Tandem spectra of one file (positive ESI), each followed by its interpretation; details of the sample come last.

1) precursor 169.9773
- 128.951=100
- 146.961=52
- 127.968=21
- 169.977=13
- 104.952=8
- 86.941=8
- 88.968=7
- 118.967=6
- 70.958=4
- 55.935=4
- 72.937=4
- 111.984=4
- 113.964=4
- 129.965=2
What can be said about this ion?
Likely inorganic or metal-containing ion. Estimated probability 0.80. Elutes at 11.9 min.

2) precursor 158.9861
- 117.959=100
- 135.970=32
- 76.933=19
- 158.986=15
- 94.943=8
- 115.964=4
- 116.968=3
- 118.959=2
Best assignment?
Likely inorganic or metal-containing ion. Estimated probability 0.80. Elutes at 11.9 min.

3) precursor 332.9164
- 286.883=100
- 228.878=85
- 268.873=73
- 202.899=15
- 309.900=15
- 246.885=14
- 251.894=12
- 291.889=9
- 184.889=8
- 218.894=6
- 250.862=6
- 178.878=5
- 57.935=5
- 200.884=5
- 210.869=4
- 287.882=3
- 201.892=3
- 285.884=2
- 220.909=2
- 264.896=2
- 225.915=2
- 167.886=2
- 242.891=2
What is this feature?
Likely inorganic or metal-containing ion. Estimated probability 0.80. Elutes at 12.0 min.

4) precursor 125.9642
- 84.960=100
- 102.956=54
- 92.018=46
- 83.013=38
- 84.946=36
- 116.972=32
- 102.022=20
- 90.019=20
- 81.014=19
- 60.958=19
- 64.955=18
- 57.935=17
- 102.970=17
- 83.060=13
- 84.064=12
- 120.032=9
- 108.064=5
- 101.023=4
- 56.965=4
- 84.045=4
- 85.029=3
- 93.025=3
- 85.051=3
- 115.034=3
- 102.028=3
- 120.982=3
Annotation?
No annotation. Elutes at 12.0 min.

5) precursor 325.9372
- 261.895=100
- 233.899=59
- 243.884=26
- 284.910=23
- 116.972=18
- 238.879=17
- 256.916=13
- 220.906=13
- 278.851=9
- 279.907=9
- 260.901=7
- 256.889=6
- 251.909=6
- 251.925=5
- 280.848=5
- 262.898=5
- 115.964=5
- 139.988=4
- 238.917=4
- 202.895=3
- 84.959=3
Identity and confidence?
Likely inorganic or metal-containing ion. Estimated probability 0.80. Elutes at 12.0 min.

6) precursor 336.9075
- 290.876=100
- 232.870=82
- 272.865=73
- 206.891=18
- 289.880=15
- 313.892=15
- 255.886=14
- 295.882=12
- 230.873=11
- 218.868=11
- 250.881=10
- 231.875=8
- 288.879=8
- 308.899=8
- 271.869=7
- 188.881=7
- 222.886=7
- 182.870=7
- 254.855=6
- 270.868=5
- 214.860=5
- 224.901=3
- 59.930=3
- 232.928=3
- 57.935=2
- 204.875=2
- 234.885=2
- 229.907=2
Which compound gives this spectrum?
Likely inorganic or metal-containing ion. Estimated probability 0.80. Elutes at 12.0 min.

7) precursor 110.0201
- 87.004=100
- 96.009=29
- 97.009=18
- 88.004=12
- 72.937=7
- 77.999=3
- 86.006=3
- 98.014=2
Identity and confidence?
Likely magnesium adduct ion: MgC2H4N3O+. Estimated probability 0.92. Elutes at 12.0 min.

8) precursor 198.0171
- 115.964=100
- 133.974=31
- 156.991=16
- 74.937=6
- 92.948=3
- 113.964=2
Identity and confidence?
Likely inorganic or metal-containing ion. Estimated probability 0.80. Elutes at 12.0 min.

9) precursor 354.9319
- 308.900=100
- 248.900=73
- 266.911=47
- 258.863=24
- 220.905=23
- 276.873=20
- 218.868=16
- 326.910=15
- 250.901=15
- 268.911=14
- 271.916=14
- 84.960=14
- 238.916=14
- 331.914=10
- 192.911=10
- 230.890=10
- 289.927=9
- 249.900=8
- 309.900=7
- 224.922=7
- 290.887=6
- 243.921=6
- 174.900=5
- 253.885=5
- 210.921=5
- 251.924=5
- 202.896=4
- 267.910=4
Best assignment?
Likely inorganic or metal-containing ion. Estimated probability 0.80. Elutes at 12.0 min.

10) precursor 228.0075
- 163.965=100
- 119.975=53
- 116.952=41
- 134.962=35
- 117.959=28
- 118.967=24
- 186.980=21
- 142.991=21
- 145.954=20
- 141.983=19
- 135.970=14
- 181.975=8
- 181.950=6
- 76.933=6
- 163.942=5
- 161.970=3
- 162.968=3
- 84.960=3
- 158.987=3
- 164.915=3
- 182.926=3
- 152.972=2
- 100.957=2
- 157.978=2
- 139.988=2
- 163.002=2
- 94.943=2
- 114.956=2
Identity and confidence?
Likely inorganic or metal-containing ion. Estimated probability 0.80. Elutes at 12.0 min.

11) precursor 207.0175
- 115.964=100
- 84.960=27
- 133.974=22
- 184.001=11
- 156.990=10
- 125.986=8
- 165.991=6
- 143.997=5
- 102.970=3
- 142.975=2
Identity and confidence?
Likely inorganic or metal-containing ion. Estimated probability 0.80. Elutes at 12.0 min.

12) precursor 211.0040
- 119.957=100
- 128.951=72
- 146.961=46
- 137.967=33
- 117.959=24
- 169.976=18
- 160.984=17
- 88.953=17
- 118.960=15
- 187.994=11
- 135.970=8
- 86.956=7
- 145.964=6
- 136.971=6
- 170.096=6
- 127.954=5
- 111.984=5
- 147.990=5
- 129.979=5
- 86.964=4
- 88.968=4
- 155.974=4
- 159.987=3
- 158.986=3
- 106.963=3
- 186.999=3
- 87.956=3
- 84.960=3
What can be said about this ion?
Likely inorganic or metal-containing ion. Estimated probability 0.80. Elutes at 12.0 min.

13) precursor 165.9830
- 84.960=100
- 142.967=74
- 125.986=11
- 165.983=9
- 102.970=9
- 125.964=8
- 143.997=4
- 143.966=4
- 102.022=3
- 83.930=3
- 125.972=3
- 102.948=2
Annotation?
Likely inorganic or metal-containing ion. Estimated probability 0.80. Elutes at 12.1 min.

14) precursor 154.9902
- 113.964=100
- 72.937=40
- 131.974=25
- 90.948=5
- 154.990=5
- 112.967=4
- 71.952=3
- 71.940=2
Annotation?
Likely inorganic or metal-containing ion. Estimated probability 0.80. Elutes at 12.1 min.

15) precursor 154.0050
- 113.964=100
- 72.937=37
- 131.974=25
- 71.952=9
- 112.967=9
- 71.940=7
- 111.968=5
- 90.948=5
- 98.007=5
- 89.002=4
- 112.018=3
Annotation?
Likely inorganic or metal-containing ion. Estimated probability 0.80. Elutes at 12.1 min.

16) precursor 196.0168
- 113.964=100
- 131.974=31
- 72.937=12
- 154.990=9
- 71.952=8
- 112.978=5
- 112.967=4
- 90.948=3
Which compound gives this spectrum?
Likely inorganic or metal-containing ion. Estimated probability 0.80. Elutes at 12.1 min.

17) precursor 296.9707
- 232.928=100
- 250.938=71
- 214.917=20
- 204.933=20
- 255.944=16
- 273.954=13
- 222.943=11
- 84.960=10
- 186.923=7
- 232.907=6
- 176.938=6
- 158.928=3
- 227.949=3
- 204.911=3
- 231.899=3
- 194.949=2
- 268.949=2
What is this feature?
Likely inorganic or metal-containing ion. Estimated probability 0.80. Elutes at 12.1 min.

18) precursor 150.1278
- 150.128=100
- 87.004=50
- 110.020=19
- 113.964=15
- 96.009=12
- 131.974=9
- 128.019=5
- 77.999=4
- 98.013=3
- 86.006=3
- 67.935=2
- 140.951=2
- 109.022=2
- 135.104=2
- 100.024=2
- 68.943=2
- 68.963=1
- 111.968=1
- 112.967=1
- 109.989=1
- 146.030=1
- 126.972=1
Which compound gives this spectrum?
Tentative composition C10H16N+. The call may need more than this one scan. Elutes at 12.1 min.

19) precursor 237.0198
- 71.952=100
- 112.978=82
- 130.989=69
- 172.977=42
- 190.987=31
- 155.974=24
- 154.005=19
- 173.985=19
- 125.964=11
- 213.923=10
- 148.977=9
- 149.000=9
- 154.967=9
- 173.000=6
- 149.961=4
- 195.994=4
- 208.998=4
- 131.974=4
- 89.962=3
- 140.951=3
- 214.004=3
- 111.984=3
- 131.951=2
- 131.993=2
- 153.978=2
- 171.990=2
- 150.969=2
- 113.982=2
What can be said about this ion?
Likely inorganic or metal-containing ion. Estimated probability 0.80. Elutes at 12.1 min.

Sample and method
Acquired on: Q Exactive
Run details: method: LC-MS/MS, Q Exactive, DDA; run type: blank
Study: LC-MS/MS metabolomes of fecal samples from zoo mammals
Tags: Feces
Accession: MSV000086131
